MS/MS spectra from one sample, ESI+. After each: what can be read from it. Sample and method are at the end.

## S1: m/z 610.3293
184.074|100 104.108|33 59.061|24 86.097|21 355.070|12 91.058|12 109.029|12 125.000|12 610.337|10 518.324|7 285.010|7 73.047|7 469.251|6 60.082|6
Small ions: 104.108 C5H14NO+, 86.097 C5H12N+, 60.082 C3H10N+, 59.061 C2H7N2+. Commonly read as 104.108 (choline), though other structures fit. Elutes at 151 s.

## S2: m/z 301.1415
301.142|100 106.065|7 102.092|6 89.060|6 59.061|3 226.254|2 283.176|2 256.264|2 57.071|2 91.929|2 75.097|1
Small ions: 106.065 C7H8N+, 89.060 C4H9O2+, 59.061 C2H7N2+, 57.071 C4H9+. Commonly read as 89.060 (polyethylene glycol unit), though other structures fit. Elutes at 153 s.

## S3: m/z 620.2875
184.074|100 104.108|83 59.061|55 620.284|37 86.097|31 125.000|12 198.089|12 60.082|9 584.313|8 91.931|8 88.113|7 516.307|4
Small ions: 104.108 C5H14NO+, 88.113 C5H14N+, 86.097 C5H12N+, 60.082 C3H10N+, 59.061 C2H7N2+. Commonly read as 104.108 (choline), though other structures fit. Elutes at 154 s.

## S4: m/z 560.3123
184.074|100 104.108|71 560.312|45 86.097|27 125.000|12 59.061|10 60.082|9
Ranked ion formulas (unconfirmed): C28H47N3NaO5S+, score 0.08. Small ions: 104.108 C5H14NO+, 86.097 C5H12N+, 60.082 C3H10N+, 59.061 C2H7N2+. Commonly read as 104.108 (choline), though other structures fit. Elutes at 155 s.

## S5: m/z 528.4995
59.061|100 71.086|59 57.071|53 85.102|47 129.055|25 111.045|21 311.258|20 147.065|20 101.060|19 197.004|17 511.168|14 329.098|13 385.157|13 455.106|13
Peaks explained: 129.055 C6H9O3+, 85.102 C6H13+, 71.086 C5H11+, 57.071 C4H9+. Ion C32H66NO4+, likely [M+NH4]+ of C32H62O4; structure open. (p = 0.88). Elutes at 157 s.
Ranked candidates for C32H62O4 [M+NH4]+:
  bis(11-methyldodecyl) hexanedioate, CC(C)CCCCCCCCCCOC(=O)CCCCC(=O)OCCCCCCCCCCC(C)C (0.16)
  ditridecyl hexanedioate, CCCCCCCCCCCCCOC(=O)CCCCC(=O)OCCCCCCCCCCCCC (0.12)
  something else (0.72)

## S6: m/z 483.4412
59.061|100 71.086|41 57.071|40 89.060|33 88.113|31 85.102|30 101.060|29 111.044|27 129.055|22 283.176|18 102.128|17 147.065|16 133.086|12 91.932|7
Ion C30H59O4+, likely [M+H]+ of C30H58O4; structure open. This scan alone may not settle the call. (p = 0.85). Elutes at 157 s.

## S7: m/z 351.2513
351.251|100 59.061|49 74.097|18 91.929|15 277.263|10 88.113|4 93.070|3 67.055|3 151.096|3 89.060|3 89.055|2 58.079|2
Small ions: 93.070 C7H9+, 88.113 C5H14N+, 74.097 C4H12N+, 67.055 C5H7+, 59.061 C2H7N2+. Elutes at 157 s.

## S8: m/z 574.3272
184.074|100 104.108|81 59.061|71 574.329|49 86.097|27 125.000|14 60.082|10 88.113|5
Best ion formula, uncertain: C26H54ClNO8P+. This scan alone may not settle the call. (p = 0.84). Elutes at 158 s.
Ranked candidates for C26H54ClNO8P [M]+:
  CCCCCCCCC(O)C(Cl)CCCCCCCC(=O)OC(CO)CO[P+]([O-])(O)OCC[N+](C)(C)C (0.10)
  something else (0.90)

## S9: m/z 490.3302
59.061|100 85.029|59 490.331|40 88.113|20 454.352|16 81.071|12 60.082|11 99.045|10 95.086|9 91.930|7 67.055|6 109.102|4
Best ion formula, uncertain: C25H49NO6P+. The call may need more than this one scan. Elutes at 158 s.

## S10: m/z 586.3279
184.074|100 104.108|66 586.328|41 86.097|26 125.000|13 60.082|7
Small ions: 104.108 C5H14NO+, 86.097 C5H12N+, 60.082 C3H10N+. Commonly read as 104.108 (choline), though other structures fit. Elutes at 159 s.

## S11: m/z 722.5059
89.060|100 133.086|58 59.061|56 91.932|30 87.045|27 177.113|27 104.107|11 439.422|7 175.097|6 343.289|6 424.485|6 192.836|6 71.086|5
Ion C37H72NO12+, likely [M+NH4]+ of C37H68O12; structure open. This scan alone may not settle the call. (p = 0.72). Elutes at 160 s.
Ranked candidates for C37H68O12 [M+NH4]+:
  CCCCCCCCCc1ccc(OCCOCCOCCOCCOCCOCCOCCOCCOCCOCCOCCO)cc1 (0.36)
  something else (0.64)

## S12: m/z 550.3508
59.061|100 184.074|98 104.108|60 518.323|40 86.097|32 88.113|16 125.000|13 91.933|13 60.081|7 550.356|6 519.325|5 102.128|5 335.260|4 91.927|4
Main product ions: 518.323 C26H49NO7P+, 125.000 C2H6O4P+, 104.108 C5H14NO+, 88.113 C5H14N+, 86.097 C5H12N+, 60.081 C3H10N+. Best ion formula, uncertain: C27H53NO8P+. (p = 0.65). Elutes at 161 s.

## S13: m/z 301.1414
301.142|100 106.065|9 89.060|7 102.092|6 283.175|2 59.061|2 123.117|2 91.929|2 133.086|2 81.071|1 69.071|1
Small ions: 123.117 C9H15+, 106.065 C7H8N+, 89.060 C4H9O2+, 81.071 C6H9+, 59.061 C2H7N2+. Commonly read as 89.060 (polyethylene glycol unit), though other structures fit. Elutes at 162 s.

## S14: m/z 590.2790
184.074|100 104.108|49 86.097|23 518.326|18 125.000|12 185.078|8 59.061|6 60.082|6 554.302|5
Ranked ion formulas (unconfirmed): C32H45KN3O3S+, score 0.58. Top candidate: [M+K]+ of C32H45N3O3S. Assuming C32H45KN3O3S+: main product ions: 104.108 C5H14NO+, 86.097 C5H12N+. Elutes at 162 s.

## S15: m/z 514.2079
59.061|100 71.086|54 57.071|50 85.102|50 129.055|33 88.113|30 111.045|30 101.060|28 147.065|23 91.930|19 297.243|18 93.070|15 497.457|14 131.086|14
Small ions: 88.113 C5H14N+, 85.102 C6H13+, 71.086 C5H11+, 59.061 C2H7N2+, 57.071 C4H9+. Elutes at 163 s.

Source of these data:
Source: Homo sapiens
Acquired on: Q-Exactive
Preparation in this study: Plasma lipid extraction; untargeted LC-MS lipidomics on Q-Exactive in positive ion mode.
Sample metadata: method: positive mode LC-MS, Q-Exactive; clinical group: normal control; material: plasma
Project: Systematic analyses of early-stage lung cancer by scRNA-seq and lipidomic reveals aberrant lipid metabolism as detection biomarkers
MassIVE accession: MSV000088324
